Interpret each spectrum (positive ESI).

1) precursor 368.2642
<p m="57.0705" h="13"/> = C4H9+
<p m="59.0498" h="8"/> = C3H7O+
<p m="73.0473" h="7"/>
<p m="74.0970" h="100"/>
<p m="75.1002" h="4"/>
<p m="81.0702" h="3"/>
<p m="91.0581" h="11"/>
<p m="98.0967" h="6"/>
<p m="101.0601" h="97"/> = C5H9O2+
<p m="102.0631" h="4"/>
<p m="223.1510" h="3"/>
<p m="249.1283" h="3"/>
<p m="253.2275" h="3"/>
<p m="285.0100" h="8"/>
<p m="353.1714" h="6"/>
Assignment: Best ion formula, uncertain: C17H38NO7+. The call may need more than this one scan. It comes off at 287 s.

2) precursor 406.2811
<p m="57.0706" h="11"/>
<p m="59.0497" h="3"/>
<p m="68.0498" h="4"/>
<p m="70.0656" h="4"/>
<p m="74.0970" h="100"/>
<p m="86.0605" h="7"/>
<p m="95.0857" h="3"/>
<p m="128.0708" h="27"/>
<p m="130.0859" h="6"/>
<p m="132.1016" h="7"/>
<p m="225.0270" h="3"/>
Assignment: By mass alone: 128.0708 C6H10NO2+, 86.0605 C4H8NO+, 74.0970 C4H12N+. Formula: undetermined. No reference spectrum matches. It comes off at 284 s.

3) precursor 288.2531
<p m="57.0704" h="12"/> = C4H9+
<p m="67.0547" h="12"/> = C5H7+
<p m="69.0703" h="11"/> = C5H9+
<p m="71.0496" h="16"/> = C4H7O+
<p m="74.0970" h="100"/> = C4H12N+
<p m="75.1000" h="8"/>
<p m="79.0545" h="8"/> = C6H7+
<p m="81.0703" h="22"/> = C6H9+
<p m="85.0650" h="10"/> = C5H9O+
<p m="87.0443" h="11"/> = C4H7O2+
<p m="90.9766" h="8"/>
<p m="93.0700" h="12"/> = C7H9+
<p m="95.0494" h="9"/> = C6H7O+
<p m="95.0859" h="39"/> = C7H11+
<p m="105.0698" h="9"/> = C8H9+
<p m="107.0855" h="11"/> = C8H11+
<p m="109.0644" h="8"/> = C7H9O+
<p m="109.1010" h="10"/> = C8H13+
<p m="111.0807" h="9"/> = C7H11O+
<p m="120.0557" h="39"/>
<p m="121.1008" h="10"/> = C9H13+
<p m="123.0803" h="10"/> = C8H11O+
<p m="125.0957" h="10"/> = C8H13O+
<p m="134.0712" h="51"/>
<p m="216.8758" h="37"/>
<p m="225.1268" h="14"/>
<p m="231.1369" h="11"/>
<p m="243.1379" h="9"/>
Assignment: Best ion formula, uncertain: C16H34NO3+. It comes off at 283 s.

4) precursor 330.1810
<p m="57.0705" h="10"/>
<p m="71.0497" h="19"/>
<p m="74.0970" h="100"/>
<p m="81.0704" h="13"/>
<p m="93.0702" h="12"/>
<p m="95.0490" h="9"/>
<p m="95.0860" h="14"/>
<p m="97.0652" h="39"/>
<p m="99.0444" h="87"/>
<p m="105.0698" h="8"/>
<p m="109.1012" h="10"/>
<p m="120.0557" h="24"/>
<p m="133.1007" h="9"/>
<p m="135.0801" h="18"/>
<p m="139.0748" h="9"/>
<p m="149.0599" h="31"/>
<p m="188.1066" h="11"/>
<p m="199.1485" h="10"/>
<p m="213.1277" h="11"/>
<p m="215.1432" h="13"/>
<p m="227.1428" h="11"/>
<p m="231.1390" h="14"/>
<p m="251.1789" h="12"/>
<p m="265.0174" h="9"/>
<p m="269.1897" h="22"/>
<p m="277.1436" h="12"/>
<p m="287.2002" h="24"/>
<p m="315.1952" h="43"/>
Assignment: By mass alone: 120.0557 C6H6N3+, 109.1012 C8H13+, 105.0698 C8H9+, 99.0444 C5H7O2+, 97.0652 C6H9O+, 95.0860 C7H11+, 95.0490 C6H7O+, 93.0702 C7H9+, 81.0704 C6H9+, 74.0970 C4H12N+, 71.0497 C4H7O+, 57.0705 C4H9+. Formula: undetermined. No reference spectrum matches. It comes off at 276 s.

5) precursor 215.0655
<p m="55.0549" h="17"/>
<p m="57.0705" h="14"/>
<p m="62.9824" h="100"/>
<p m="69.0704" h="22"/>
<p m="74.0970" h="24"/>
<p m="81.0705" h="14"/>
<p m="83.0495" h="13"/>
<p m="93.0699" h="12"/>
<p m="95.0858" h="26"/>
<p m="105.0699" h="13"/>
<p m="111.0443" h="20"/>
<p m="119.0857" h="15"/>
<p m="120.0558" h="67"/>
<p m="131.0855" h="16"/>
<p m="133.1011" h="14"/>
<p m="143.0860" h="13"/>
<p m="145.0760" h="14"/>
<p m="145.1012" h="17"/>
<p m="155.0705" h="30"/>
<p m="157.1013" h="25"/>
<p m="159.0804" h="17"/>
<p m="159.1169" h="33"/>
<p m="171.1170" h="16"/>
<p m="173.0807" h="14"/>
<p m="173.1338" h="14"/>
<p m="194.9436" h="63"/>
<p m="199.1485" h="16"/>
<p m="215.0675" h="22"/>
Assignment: By mass alone: 120.0558 C6H6N3+, 111.0443 C6H7O2+, 83.0495 C5H7O+, 57.0705 C4H9+, 55.0549 C4H7+. Formula: undetermined. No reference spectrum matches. It comes off at 279 s.

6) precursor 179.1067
<p m="55.0549" h="29"/> = C4H7+
<p m="57.0342" h="19"/> = C3H5O+
<p m="57.0705" h="13"/> = C4H9+
<p m="67.0548" h="14"/> = C5H7+
<p m="69.0704" h="12"/> = C5H9+
<p m="79.0547" h="13"/> = C6H7+
<p m="81.0703" h="19"/> = C6H9+ (loss of C5H6O2)
<p m="83.0497" h="15"/> = C5H7O+ (loss of C6H8O)
<p m="83.0860" h="86"/> = C6H11+ (loss of C5H4O2)
<p m="93.0704" h="21"/> = C7H9+ (loss of C4H6O2)
<p m="95.0497" h="10"/> = C6H7O+ (loss of C5H8O)
<p m="95.0860" h="19"/> = C7H11+ (loss of C4H4O2)
<p m="100.1124" h="100"/>
<p m="105.0701" h="21"/> = C8H9+ (loss of C3H6O2)
<p m="107.0494" h="12"/> = C7H7O+ (loss of C4H8O)
<p m="107.0858" h="19"/> = C8H11+ (loss of C3H4O2)
<p m="119.0857" h="18"/> = C9H11+ (loss of C2H4O2)
<p m="121.0649" h="20"/> = C8H9O+ (loss of C3H6O)
<p m="121.1012" h="31"/> = C9H13+ (loss of C2H2O2)
<p m="123.0442" h="15"/> = C7H7O2+ (loss of C4H8)
<p m="123.0804" h="12"/> = C8H11O+ (loss of C3H4O)
<p m="133.0649" h="19"/> = C9H9O+ (loss of C2H6O)
<p m="133.1012" h="20"/> = C10H13+ (loss of CH2O2)
<p m="135.0800" h="12"/> = C9H11O+ (loss of C2H4O)
<p m="135.1169" h="16"/> = C10H15+ (loss of CO2)
<p m="161.0958" h="13"/> = C11H13O+ (loss of H2O)
<p m="174.9844" h="12"/>
<p m="179.1061" h="28"/> = C11H15O2+ precursor
Assignment: Ion formula C11H15O2+; adduct and structure open. It comes off at 274 s.

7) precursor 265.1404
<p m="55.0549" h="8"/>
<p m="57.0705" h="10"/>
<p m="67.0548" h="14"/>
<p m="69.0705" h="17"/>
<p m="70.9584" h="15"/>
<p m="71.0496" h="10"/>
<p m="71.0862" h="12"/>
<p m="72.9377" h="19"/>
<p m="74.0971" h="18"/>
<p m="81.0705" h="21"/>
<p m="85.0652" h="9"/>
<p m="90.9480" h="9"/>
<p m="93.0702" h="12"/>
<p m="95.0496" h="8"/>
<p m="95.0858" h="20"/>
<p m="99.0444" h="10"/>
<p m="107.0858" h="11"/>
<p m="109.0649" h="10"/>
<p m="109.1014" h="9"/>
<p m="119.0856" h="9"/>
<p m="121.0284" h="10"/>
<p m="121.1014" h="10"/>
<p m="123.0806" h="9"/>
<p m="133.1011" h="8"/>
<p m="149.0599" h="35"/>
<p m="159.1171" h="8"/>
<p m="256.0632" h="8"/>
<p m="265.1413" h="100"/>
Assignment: By mass alone: 123.0806 C8H11O+, 121.1014 C9H13+, 109.1014 C8H13+, 109.0649 C7H9O+, 107.0858 C8H11+, 99.0444 C5H7O2+, 95.0858 C7H11+, 95.0496 C6H7O+, 93.0702 C7H9+, 85.0652 C5H9O+, 81.0705 C6H9+, 74.0971 C4H12N+, 71.0862 C5H11+, 71.0496 C4H7O+, 69.0705 C5H9+, 67.0548 C5H7+, 57.0705 C4H9+. Formula: undetermined. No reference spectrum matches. It comes off at 276 s.

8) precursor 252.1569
<p m="55.0549" h="5"/> = C4H7+
<p m="57.0705" h="8"/> = C4H9+
<p m="67.0550" h="9"/> = C5H7+
<p m="69.0703" h="9"/> = C5H9+
<p m="71.0497" h="8"/> = C4H7O+
<p m="81.0704" h="18"/> = C6H9+
<p m="83.0860" h="6"/> = C6H11+
<p m="85.0652" h="7"/> = C5H9O+
<p m="93.0704" h="10"/> = C7H9+
<p m="95.0859" h="15"/> = C7H11+
<p m="97.0652" h="6"/> = C6H9O+
<p m="107.0857" h="8"/> = C8H11+
<p m="109.1016" h="8"/> = C8H13+
<p m="119.0858" h="6"/> = C9H11+
<p m="121.0647" h="10"/> = C8H9O+
<p m="121.1012" h="8"/> = C9H13+
<p m="123.0807" h="6"/> = C8H11O+
<p m="133.1012" h="7"/> = C10H13+
<p m="135.0805" h="8"/> = C9H11O+
<p m="135.1169" h="5"/> = C10H15+
<p m="149.0963" h="7"/> = C10H13O+
<p m="152.1068" h="22"/> = C9H14NO+
<p m="180.1016" h="27"/>
<p m="196.1700" h="6"/>
<p m="210.0908" h="9"/>
<p m="218.9480" h="8"/>
<p m="235.1323" h="11"/>
<p m="252.1571" h="100"/> = C12H23NNaO3+ precursor
Assignment: Ion formula C12H23NNaO3+; adduct and structure open. Another ion of the same compound would help confirm this. It comes off at 283 s.

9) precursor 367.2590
<p m="57.0706" h="10"/> = C4H9+
<p m="74.0970" h="100"/> = C4H12N+
<p m="75.1004" h="5"/>
<p m="96.0812" h="5"/> = C6H10N+
<p m="109.1015" h="5"/> = C8H13+
<p m="114.0916" h="10"/> = C6H12NO+
<p m="121.0653" h="4"/>
<p m="133.1011" h="6"/> = C10H13+
<p m="147.0805" h="7"/> = C10H11O+
<p m="156.1021" h="12"/> = C8H14NO2+
<p m="163.1117" h="41"/> = C11H15O+
<p m="164.1155" h="5"/>
<p m="187.0914" h="3"/>
<p m="189.1061" h="6"/>
<p m="233.0961" h="5"/>
<p m="249.1572" h="68"/>
<p m="250.1622" h="9"/>
<p m="269.1900" h="12"/> = C19H25O+ (loss of CH10N2O3)
<p m="315.1948" h="4"/>
Assignment: Best ion formula, uncertain: C20H35N2O4+. It comes off at 277 s.

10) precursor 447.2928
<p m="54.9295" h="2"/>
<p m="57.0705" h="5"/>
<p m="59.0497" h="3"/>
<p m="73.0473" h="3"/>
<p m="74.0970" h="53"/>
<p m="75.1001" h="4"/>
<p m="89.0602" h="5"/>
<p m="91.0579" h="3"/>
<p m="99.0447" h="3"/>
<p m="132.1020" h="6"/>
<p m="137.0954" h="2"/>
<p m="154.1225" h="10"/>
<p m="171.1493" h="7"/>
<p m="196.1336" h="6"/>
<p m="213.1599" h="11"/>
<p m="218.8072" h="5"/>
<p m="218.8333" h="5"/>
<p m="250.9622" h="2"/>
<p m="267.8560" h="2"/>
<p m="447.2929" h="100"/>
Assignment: Ion formula C21H44NaO8+; adduct and structure open. Another ion of the same compound would help confirm this. It comes off at 290 s.

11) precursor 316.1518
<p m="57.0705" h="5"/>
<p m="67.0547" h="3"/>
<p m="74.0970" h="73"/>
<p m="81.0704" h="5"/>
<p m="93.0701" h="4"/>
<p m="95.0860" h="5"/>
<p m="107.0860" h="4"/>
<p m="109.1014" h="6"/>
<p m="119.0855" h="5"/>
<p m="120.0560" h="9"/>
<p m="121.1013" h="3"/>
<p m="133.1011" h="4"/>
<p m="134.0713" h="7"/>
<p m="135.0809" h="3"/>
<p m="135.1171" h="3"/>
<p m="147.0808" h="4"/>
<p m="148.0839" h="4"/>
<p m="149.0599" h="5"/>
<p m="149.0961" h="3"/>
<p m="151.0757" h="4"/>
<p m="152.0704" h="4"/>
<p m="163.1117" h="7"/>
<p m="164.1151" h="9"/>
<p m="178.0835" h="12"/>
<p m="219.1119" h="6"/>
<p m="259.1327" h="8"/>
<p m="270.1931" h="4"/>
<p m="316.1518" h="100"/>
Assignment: By mass alone: 134.0713 C7H8N3+, 120.0560 C6H6N3+, 119.0855 C9H11+, 109.1014 C8H13+, 95.0860 C7H11+, 93.0701 C7H9+, 81.0704 C6H9+, 74.0970 C4H12N+, 57.0705 C4H9+. Tentative formulas, best first: C14H18N7O2+ 0.11. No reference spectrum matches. It comes off at 277 s.

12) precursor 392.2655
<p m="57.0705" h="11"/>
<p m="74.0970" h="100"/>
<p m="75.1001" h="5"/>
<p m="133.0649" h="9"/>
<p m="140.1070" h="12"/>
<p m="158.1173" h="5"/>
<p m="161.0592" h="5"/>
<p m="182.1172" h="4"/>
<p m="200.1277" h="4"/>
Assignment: By mass alone: 140.1070 C8H14NO+, 133.0649 C9H9O+, 74.0970 C4H12N+, 57.0705 C4H9+. Formula: undetermined. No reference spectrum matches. It comes off at 290 s.

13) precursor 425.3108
<p m="57.0342" h="8"/> = C3H5O+
<p m="59.0498" h="100"/> = C3H7O+
<p m="60.0531" h="3"/>
<p m="74.0970" h="28"/>
<p m="117.0911" h="14"/> = C6H13O2+
Assignment: [M+H]+ of C21H44O8; a weak lead is CC(O)COCC(C)OCC(C)OCC(C)OCC(C)OCC(C)OCC(C)O or something close to it. Class: Organooxygen compounds. It comes off at 285 s.
Structure candidates for C21H44O8 [M+H]+, most likely first: 30% PPG (7), CC(O)COC(C)COC(C)COC(C)COC(C)COC(C)COC(C)CO; 4% CC(O)COCC(C)OCC(C)OCC(C)OCC(C)OCC(C)OCC(C)O; 66% none of these

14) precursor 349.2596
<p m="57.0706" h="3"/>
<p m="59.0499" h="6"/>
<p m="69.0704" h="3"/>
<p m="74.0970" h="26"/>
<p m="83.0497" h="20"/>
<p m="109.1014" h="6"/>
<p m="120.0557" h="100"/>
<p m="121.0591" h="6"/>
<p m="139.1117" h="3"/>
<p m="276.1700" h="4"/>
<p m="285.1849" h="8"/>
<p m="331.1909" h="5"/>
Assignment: By mass alone: 120.0557 C6H6N3+, 109.1014 C8H13+, 83.0497 C5H7O+, 74.0970 C4H12N+. Tentative formulas, best first: C19H33N4O2+ 0.34. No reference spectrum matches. It comes off at 275 s.

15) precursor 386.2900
<p m="57.0706" h="10"/> = C4H9+
<p m="74.0970" h="100"/>
<p m="75.1004" h="4"/>
<p m="114.0913" h="3"/>
<p m="132.1020" h="12"/>
<p m="218.9353" h="5"/>
Assignment: Best ion formula, uncertain: C21H40NO5+. It comes off at 292 s.

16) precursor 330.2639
<p m="57.0705" h="11"/> = C4H9+
<p m="67.0548" h="4"/>
<p m="69.0704" h="4"/> = C5H9+
<p m="74.0970" h="100"/> = C4H12N+
<p m="75.0445" h="3"/>
<p m="75.1002" h="7"/>
<p m="81.0704" h="7"/> = C6H9+
<p m="93.0701" h="3"/>
<p m="95.0859" h="8"/> = C7H11+
<p m="107.0858" h="5"/> = C8H11+
<p m="109.0650" h="3"/>
<p m="109.1015" h="4"/> = C8H13+
<p m="120.0561" h="8"/>
<p m="121.1012" h="4"/>
<p m="131.0853" h="3"/>
<p m="133.1015" h="3"/>
<p m="140.1069" h="5"/> = C8H14NO+
<p m="149.0596" h="3"/>
<p m="173.0961" h="4"/> = C12H13O+
<p m="209.1319" h="5"/>
<p m="211.1120" h="21"/>
<p m="211.1472" h="4"/>
<p m="212.1153" h="3"/>
<p m="218.1542" h="15"/>
<p m="249.1627" h="3"/>
<p m="267.1743" h="29"/>
<p m="268.1767" h="5"/>
<p m="285.1846" h="13"/>
Assignment: C18H36NO4+; most likely C18H35NO4 as [M+H]+. No structure assigned. It comes off at 291 s.

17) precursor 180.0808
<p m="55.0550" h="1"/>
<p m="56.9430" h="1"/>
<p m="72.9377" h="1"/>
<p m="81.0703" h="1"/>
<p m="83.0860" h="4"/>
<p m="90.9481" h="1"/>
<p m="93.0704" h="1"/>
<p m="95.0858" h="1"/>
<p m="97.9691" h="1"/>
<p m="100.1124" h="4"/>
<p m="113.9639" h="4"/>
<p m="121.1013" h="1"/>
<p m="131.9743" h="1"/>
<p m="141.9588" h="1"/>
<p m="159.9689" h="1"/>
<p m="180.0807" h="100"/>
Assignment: By mass alone: 100.1124 C6H14N+, 83.0860 C6H11+. Formula: undetermined. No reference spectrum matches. It comes off at 278 s.

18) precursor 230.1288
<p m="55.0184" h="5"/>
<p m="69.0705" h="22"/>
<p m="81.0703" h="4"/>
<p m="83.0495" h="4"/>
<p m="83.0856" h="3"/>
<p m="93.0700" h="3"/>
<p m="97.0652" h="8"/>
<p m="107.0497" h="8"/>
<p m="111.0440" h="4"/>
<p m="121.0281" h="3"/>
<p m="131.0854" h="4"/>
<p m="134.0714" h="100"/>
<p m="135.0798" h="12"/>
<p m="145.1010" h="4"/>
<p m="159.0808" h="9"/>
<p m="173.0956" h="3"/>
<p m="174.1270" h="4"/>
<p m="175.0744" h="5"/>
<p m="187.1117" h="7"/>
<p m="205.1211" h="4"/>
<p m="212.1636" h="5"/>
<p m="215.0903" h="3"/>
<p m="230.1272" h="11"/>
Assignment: Tentative formulas, best first: C13H16N3O+ 0.88. Top candidate: [M+H]+ of C13H15N3O. Assuming C13H16N3O+: peaks explained: 159.0808 C11H11O+, 134.0714 C7H8N3+, 131.0854 C10H11+, 107.0497 C7H7O+, 97.0652 C6H9O+, 69.0705 C5H9+, 55.0184 C3H3O+. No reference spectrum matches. It comes off at 288 s.

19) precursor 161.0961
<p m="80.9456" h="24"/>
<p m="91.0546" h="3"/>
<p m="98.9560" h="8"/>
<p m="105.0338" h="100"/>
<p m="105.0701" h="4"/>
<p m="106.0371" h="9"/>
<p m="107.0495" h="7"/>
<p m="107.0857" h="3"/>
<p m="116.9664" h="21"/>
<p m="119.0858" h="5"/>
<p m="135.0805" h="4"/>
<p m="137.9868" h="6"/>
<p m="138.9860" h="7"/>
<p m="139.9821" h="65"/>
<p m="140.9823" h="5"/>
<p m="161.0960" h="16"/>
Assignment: Ion formula C11H13O+; adduct and structure open. It comes off at 292 s.

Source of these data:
Source given for the study: environmental samples
Mass spectrometer: Q Exactive HF
Preparation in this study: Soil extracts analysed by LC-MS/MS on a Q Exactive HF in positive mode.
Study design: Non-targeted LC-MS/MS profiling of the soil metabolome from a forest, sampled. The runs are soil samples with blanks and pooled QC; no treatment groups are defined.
Material: forest soil
Setting: forest
Method: positive mode LC-MS/MS, Q Exactive HF
Title: Tuebingen Forest Soil Meta-Metabolome
Accession: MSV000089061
